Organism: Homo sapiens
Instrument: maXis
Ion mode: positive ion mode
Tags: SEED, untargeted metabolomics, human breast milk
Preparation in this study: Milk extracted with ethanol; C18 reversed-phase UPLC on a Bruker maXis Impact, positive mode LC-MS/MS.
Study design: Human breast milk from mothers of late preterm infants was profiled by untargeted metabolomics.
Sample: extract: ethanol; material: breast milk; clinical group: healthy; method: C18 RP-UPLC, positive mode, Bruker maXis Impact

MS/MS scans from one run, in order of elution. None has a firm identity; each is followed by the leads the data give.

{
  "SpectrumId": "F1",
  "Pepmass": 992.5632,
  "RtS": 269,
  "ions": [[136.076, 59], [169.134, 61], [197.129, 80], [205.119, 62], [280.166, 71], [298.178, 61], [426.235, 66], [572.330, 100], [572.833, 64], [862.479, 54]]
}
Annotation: No confident formula. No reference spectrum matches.

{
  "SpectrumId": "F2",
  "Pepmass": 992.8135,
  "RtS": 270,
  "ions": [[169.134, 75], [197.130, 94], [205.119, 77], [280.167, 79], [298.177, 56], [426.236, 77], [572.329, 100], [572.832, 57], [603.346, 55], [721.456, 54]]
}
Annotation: By mass alone: 169.134 C9H17N2O+. No confident formula. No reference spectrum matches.

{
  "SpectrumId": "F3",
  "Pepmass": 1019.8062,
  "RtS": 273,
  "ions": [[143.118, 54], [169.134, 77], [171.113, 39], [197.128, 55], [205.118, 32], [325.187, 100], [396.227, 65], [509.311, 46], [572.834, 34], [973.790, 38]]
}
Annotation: By mass alone: 171.113 C8H15N2O2+, 169.134 C9H17N2O+. No confident formula. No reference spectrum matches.
